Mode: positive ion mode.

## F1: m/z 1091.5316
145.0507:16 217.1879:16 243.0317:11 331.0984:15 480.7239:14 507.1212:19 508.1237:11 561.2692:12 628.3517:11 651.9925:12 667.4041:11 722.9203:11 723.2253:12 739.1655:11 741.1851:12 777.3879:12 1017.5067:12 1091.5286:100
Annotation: Ion formula probably C54H84NaO21+. This scan alone may not settle the call. Observed at 438 s.

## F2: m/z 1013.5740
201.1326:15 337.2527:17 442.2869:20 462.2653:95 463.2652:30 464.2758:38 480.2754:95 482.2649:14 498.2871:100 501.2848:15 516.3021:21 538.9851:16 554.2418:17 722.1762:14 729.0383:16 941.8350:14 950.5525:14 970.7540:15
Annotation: Ion formula probably C52H89N2O13S2+. This ion alone may not settle the call. Observed at 361 s.

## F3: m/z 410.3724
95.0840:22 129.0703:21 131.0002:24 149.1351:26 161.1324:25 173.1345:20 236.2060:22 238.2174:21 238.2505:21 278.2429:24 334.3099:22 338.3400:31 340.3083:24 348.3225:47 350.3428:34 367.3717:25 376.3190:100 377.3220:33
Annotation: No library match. Formula: undetermined. Low-mass fragments fit 161.1324 C12H17+, 129.0703 C10H9+. Observed at 494 s.

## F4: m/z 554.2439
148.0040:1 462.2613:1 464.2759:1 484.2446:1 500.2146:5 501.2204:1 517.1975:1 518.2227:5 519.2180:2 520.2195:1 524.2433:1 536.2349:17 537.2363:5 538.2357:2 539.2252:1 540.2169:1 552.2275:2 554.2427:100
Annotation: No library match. Formula: undetermined. Precursor loses H2O to 536.2349, 2 H2O to 518.2227, 3 H2O to 500.2146. Observed at 342 s.

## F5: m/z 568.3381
104.1069:18[C5H14NO+] 124.9982:10 166.0625:4[C5H13NO3P+] 184.0727:100[C5H15NO4P+] 185.0748:8 507.2448:6 508.2476:6 550.3286:5[C30H49NO6P+ loss of H2O] 568.3359:17[C30H51NO7P+ (precursor)]
Annotation: Probably LPC 22:6, C30H50NO7P, as [M+H]+. Observed at 513 s.

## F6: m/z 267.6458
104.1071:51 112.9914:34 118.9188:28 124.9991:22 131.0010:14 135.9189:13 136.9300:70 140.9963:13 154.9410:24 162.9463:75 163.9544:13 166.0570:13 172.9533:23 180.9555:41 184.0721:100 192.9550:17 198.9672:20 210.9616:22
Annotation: Likely inorganic or metal-containing ion. This scan alone may not settle the call. Observed at 522 s.

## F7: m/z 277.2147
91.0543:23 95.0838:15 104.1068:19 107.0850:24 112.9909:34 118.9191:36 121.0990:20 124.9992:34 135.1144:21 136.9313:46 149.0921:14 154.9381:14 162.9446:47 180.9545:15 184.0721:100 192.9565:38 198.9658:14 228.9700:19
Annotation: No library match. Formula: undetermined. Low-mass fragments fit 107.0850 C8H11+, 91.0543 C7H7+. Observed at 507 s.

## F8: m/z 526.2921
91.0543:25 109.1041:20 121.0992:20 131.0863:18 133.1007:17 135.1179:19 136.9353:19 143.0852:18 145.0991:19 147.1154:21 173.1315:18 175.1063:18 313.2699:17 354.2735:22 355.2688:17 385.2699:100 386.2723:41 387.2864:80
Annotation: Ion formula probably C27H45NO7P+. Observed at 514 s.

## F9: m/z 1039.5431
120.0812:8 141.0201:12 145.0485:20[C6H9O4+] 159.0902:8 189.1613:8 201.1622:11[C15H21+] 203.1802:11 215.1769:10 217.1935:19[C16H25+] 219.1694:11 365.3177:14[C27H41+] 405.3500:28[C30H45+] 406.3504:20 423.3594:100[C30H47O+] 424.3621:29 567.3976:13 568.4083:8 581.3762:9
Annotation: Likely 3-Rha(1-2)Ara(1-2)GluA-22-DDMP Soyasaponenol B (NMR), CC1=C(O)C(=O)CC(OC2CC(C)(C)CC3C4=CCC5C6(C)CCC(OC7OC(C(=O)O)C(O)C(O)C7OC7OCC(O)C(O)C7OC7OC(C)C(O)C(O)C7O)C(C)(CO)C6CCC5(C)C4(C)CCC23C)O1 or a close isomer (C53H82O20, [M+H]+). This scan alone may not settle the call. Observed at 447 s.
Candidates for C53H82O20 [M+H]+, with the chance of each: 38% 3-Rha(1-2)Ara(1-2)GluA-22-DDMP Soyasaponenol B (NMR), CC1=C(O)C(=O)CC(OC2CC(C)(C)CC3C4=CCC5C6(C)CCC(OC7OC(C(=O)O)C(O)C(O)C7OC7OCC(O)C(O)C7OC7OC(C)C(O)C(O)C7O)C(C)(CO)C6CCC5(C)C4(C)CCC23C)O1; 62% not listed

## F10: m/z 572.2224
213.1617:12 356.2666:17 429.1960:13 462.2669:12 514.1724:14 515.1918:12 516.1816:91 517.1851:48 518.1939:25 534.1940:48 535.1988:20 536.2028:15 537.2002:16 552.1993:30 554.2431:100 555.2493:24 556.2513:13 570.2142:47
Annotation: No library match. Formula: undetermined. Precursor loses 2 H2O to 536.2028. Observed at 346 s.

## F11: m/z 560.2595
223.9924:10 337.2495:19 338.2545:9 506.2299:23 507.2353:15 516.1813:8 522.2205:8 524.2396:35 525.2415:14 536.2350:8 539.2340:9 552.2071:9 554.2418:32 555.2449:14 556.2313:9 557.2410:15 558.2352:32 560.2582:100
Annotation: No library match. Formula: undetermined. Precursor loses 2 H2O to 524.2396, 3 H2O to 506.2299. Observed at 345 s.

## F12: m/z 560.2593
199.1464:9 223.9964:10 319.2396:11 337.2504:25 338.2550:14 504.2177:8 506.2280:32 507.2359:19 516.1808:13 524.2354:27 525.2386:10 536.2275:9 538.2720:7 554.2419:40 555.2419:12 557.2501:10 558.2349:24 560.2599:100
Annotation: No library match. Formula: undetermined. Precursor loses 3 H2O to 506.2280. Observed at 346 s.

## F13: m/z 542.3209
87.1196:5 95.0827:5 146.9811:77[C2H5NaO4P+] 149.1396:6 184.0733:100 185.0782:13 240.0893:6 319.0735:5 337.2744:57[C21H37O3+] 338.2773:16 343.1916:6 345.1128:5 359.2545:17 429.9110:6 479.1904:6 483.2419:37 484.2589:11 542.3176:13[C26H50NNaO7P+ (precursor)]
Annotation: Ion formula probably C26H50NNaO7P+. Class: Glycerophospholipids. Observed at 502 s.

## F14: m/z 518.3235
125.0008:12 161.0330:8 184.0714:100[C9H12O4+•] 227.0770:11 265.9405:8 292.1406:9 295.0153:8 295.9390:9 296.1104:8 317.1567:8 336.9958:9 357.2749:8 372.0122:8 435.1594:9 447.9731:8 453.2582:11 484.3094:8 485.2559:8
Annotation: Ion formula probably C26H49NO7P+. Class: Glycerophospholipids. Observed at 480 s.

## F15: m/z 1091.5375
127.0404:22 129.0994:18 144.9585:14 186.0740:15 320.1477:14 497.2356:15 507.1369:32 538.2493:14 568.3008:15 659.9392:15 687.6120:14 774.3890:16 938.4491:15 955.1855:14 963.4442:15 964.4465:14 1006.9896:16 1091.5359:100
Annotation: Ion formula probably C54H84NaO21+. This scan alone may not settle the call. Much of the strong signal is not assigned to this ion. Observed at 440 s.

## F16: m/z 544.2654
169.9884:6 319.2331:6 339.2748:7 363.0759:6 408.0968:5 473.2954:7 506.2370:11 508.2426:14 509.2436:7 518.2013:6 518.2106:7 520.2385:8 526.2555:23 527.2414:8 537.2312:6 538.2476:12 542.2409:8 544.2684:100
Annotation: Ion formula probably C31H39NNaO6+. Observed at 393 s.

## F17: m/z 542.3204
104.1071:21[C5H14NO+] 146.9813:27[C2H5NaO4P+] 184.0722:84 337.2724:16 359.2537:4[C21H36NaO3+] 439.2210:5[C21H37NaO6P+] 483.2451:100[C23H41NaO7P+ loss of C3H9N] 484.2492:28 542.3195:18[C26H50NNaO7P+ (precursor)]
Annotation: C26H50NNaO7P+; most likely C26H50NO7P as [M+Na]+. No structure assigned. Class: Glycerophospholipids. Observed at 508 s.

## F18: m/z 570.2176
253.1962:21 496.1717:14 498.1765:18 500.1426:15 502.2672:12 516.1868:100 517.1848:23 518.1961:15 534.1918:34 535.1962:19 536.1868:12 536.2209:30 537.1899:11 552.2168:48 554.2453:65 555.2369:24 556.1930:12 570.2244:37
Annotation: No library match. Formula: undetermined. Precursor loses 3 H2O to 516.1868. Observed at 350 s.

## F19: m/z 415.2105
91.0541:8[C7H7+] 101.0378:5[C8H5+] 107.0846:21[C8H11+] 117.0669:10 119.0851:100[C9H11+] 120.0902:23 133.0641:9[C9H9O+] 135.0799:28[C9H11O+] 136.0843:5 147.0653:5[C6H11O4+] 184.9898:5 223.0983:5 231.0651:5[C13H11O4+] 241.1029:8 300.0720:5 309.9639:6 317.0504:5 371.2063:5
Annotation: C24H31O6+; most likely C24H30O6 as [M+H]+. No structure assigned. Observed at 466 s.

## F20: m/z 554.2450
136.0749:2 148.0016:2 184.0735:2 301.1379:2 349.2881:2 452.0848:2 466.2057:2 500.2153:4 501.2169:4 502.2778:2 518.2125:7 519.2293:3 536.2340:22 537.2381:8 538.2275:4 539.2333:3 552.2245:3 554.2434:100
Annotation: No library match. Formula: undetermined. Precursor loses H2O to 536.2340, 3 H2O to 500.2153. Observed at 374 s.

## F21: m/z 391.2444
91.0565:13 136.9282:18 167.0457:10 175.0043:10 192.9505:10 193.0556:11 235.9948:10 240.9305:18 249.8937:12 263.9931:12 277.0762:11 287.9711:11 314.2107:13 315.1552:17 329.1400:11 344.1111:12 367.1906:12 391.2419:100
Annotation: Ion formula probably C21H36NaO5+. This scan alone may not settle the call. Much of the strong signal is not assigned to this ion. Observed at 507 s.

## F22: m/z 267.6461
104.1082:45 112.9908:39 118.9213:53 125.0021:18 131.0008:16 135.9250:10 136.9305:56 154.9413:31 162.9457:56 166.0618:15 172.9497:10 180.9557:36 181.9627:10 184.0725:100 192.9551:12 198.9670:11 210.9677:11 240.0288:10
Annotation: Likely inorganic or metal-containing ion. This scan alone may not settle the call. Observed at 520 s.

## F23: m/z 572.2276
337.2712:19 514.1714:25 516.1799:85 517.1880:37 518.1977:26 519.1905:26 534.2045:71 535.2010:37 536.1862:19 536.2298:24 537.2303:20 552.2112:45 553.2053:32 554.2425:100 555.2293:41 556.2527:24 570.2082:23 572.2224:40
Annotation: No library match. Formula: undetermined. Precursor loses 3 H2O to 518.1977. Observed at 357 s.

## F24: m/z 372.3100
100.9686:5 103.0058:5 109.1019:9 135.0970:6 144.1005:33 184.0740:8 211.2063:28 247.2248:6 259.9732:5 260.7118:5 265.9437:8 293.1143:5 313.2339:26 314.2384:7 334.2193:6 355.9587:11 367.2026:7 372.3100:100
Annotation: The ion is C21H42NO4+. Observed at 503 s.

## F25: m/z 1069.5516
127.0377:11[C6H7O3+] 141.0171:10[C6H5O4+] 145.0496:28[C6H9O4+] 147.0664:7 177.1610:10 189.1623:7[C14H21+] 203.1764:12 215.1769:8 217.1934:10[C16H25+] 365.3167:6[C27H41+] 405.3503:20[C30H45+] 406.3557:10[C30H46+•] 423.3610:100[C30H47O+] 424.3626:33 425.3673:8 441.3678:7 567.3989:10 599.3931:7[C36H55O7+]
Annotation: Likely Soyasaponin bg, CC1=C(O)C(=O)CC(OC2CC(C)(C)CC3C4=CCC5C6(C)CCC(OC7OC(C(=O)O)C(O)C(O)C7OC7OC(CO)C(O)C(O)C7OC7OC(C)C(O)C(O)C7O)C(C)(CO)C6CCC5(C)C4(C)CCC23C)O1 or a close isomer (C54H84O21, [M+H]+). Observed at 439 s.
Candidates for C54H84O21 [M+H]+, with the chance of each: 70% Soyasaponin bg, CC1=C(O)C(=O)CC(OC2CC(C)(C)CC3C4=CCC5C6(C)CCC(OC7OC(C(=O)O)C(O)C(O)C7OC7OC(CO)C(O)C(O)C7OC7OC(C)C(O)C(O)C7O)C(C)(CO)C6CCC5(C)C4(C)CCC23C)O1; 30% not listed

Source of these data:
Source: Mus musculus
Acquired on: maXis
Preparation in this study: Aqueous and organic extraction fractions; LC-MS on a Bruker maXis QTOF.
Extract: aqueous
Dataset: Mouse dataset
MassIVE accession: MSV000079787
